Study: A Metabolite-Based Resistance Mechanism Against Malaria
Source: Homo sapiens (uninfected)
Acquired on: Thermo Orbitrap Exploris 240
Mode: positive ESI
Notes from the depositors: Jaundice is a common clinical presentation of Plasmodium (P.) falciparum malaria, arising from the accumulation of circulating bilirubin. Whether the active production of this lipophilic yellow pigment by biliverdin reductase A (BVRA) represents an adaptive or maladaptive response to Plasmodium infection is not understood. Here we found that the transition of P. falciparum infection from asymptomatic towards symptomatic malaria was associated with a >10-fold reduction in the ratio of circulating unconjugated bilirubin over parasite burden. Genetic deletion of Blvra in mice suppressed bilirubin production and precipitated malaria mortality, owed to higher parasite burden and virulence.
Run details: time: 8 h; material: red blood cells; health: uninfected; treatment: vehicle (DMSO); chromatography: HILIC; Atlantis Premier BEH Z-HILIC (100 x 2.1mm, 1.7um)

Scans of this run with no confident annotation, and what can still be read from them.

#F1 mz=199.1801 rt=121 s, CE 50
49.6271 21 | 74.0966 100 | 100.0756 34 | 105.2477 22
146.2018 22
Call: Likely formula C11H22N2O ([M+H]+, ion C11H23N2O+).
Structure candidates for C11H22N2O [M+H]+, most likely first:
22% 3-cyclohexyl-1,1-diethylurea, CCN(CC)C(=O)NC1CCCCC1
78% not listed
Annotated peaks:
100.0756 C5H10NO+ loss of C6H13N
74.0966 C4H12N+

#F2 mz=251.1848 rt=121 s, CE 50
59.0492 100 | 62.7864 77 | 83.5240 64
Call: The ion is C12H27O5+. This scan alone may not settle the call. Much of the strong signal is not assigned to this ion.

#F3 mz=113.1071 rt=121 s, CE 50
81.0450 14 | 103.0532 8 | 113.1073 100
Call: The ion is C6H13N2+. This scan alone may not settle the call.

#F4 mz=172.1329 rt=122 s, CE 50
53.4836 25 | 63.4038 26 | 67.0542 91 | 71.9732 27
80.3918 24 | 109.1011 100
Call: The ion is C9H18NO2+.
Annotated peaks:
109.1011 C8H13+ loss of CH5NO2
67.0542 C5H7+

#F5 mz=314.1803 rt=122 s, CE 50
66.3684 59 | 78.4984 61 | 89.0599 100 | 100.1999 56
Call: Tentative composition C12H28NO8+. This scan alone may not settle the call. Much of the strong signal is not assigned to this ion.

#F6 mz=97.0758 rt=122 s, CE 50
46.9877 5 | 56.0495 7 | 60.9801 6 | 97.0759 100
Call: The ion is C5H9N2+.

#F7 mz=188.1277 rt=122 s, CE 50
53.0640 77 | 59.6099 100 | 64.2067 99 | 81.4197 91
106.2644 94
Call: The ion is C9H18NO3+. This scan alone may not settle the call. Much of the strong signal is not assigned to this ion.

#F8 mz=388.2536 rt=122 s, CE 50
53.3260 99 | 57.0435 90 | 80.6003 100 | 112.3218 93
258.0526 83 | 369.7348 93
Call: Tentative composition C16H38NO9+. This scan alone may not settle the call. Much of the strong signal is not assigned to this ion.

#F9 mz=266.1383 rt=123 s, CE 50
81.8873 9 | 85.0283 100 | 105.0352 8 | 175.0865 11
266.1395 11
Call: Tentative composition C14H20NO4+.
Annotated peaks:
266.1395 C14H20NO4+ precursor
85.0283 C4H5O2+

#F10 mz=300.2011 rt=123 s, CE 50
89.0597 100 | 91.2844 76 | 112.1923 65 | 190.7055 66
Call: Tentative composition C12H30NO7+. Another ion of the same compound would help confirm this. Much of the strong signal is not assigned to this ion.

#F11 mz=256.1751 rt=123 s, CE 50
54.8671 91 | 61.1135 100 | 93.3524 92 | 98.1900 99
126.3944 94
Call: The ion is C10H26NO6+. Another ion of the same compound would help confirm this. Much of the strong signal is not assigned to this ion.

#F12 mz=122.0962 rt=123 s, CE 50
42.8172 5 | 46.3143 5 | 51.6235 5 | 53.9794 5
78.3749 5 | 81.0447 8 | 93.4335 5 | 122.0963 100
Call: The ion is C8H12N+. This scan alone may not settle the call.

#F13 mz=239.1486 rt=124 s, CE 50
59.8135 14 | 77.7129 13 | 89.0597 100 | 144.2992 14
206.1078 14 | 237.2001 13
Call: Tentatively pentaethylene glycol, OCCOCCOCCOCCOCCO (C10H22O6, [M+H]+).
Structure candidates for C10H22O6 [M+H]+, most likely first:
52% pentaethylene glycol, OCCOCCOCCOCCOCCO
48% not listed
Annotated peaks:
89.0597 C4H9O2+

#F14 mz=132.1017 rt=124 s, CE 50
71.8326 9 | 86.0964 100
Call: Likely formula C6H13NO2 ([M+H]+, ion C6H14NO2+). This scan alone may not settle the call.
Structure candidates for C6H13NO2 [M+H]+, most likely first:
30% Isoleucine, CCC(C)C(N)C(=O)O
4% Leucine, CC(C)CC(N)C(=O)O
66% not listed
Annotated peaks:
86.0964 C5H12N+ loss of CH2O2

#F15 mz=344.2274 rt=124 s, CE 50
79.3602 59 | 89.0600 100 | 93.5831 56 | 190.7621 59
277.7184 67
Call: Tentative composition C14H34NO8+. This scan alone may not settle the call. Much of the strong signal is not assigned to this ion.

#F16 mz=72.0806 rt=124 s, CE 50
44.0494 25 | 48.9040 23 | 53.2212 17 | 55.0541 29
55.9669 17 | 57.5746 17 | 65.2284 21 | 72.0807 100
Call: Likely formula C4H9N ([M+H]+, ion C4H10N+).
